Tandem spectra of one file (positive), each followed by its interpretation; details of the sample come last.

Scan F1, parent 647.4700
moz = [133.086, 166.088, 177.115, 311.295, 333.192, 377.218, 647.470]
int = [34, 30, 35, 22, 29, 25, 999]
label = ["C6H13O3+", "", "", "C20H39O2+", "", "C16H34NaO8+", "precursor"]
Interpretation: C33H68NaO10+; most likely C33H68O10 as [M+Na]+. No structure assigned. This scan alone may not settle the call. Estimated probability 0.71. Retention 592 s.
Chance of each structure for C33H68O10 [M+Na]+: 0.17 CCCCCCCCCCCCCCCOCCOCCOCCOCCOCCOCCOCCOCCOCCO; 0.07 CCCCCCCCCCCCOCC(C)OCC(C)OCC(C)OCCOCCOCCOCCOCCOCCO; 0.06 CCCCCCCCCCCCCOCCOCCOCCOCCOCCOCCOCCOCCOCCOCC; 0.70 none of these

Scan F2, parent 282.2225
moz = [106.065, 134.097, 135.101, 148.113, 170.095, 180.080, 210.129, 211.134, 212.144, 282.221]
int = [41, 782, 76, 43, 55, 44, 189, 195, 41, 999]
label = ["C7H8N+", "C9H12N+", "", "C10H14N+", "C12H12N+", "", "C15H16N+ (C5H12 lost)", "", "C15H18N+ (C5H10 lost)", "precursor"]
Interpretation: [M+H]+ of C20H27N; best candidate, uncertain: N-phenyl-4-(2,4,4-trimethylpentan-2-yl)aniline, CC(C)(C)CC(C)(C)c1ccc(Nc2ccccc2)cc1. Likely class: Benzene and substituted derivatives. Estimated probability 0.57. Retention 595 s.
Chance of each structure for C20H27N [M+H]+: 0.57 N-phenyl-4-(2,4,4-trimethylpentan-2-yl)aniline, CC(C)(C)CC(C)(C)c1ccc(Nc2ccccc2)cc1; 0.10 DBDPA, CC(C)(C)c1ccc(Nc2ccc(C(C)(C)C)cc2)cc1; 0.06 4-(2-methylheptan-2-yl)-N-phenylaniline, CCCCCC(C)(C)c1ccc(Nc2ccccc2)cc1; 0.27 none of these

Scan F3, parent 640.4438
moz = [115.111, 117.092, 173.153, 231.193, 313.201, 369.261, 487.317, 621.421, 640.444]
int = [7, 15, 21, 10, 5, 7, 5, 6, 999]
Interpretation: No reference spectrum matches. Tentative formulas, best first: C35H62NO9+, score 0.10. Retention 696 s.

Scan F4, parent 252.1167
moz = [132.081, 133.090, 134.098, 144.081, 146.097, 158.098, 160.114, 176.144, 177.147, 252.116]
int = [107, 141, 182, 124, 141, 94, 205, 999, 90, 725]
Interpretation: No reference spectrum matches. Tentative formulas, best first: C12H18N3OS+, score 0.29. Retention 853 s.

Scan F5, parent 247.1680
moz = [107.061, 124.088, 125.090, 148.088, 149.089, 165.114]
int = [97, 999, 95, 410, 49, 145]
label = ["C6H7N2+", "C6H10N3+", "", "C8H10N3+ (C4H9N3 lost)", "", "C8H13N4+ (C4H6N2 lost)"]
Interpretation: Ion formula probably C12H19N6+. Estimated probability 0.74. Retention 855 s.

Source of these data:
Species named by the depositors: Homo sapiens
Instrument: maXis
Material: child mattress dust
Health: no asthma
Project: Mattress Dust
Accession: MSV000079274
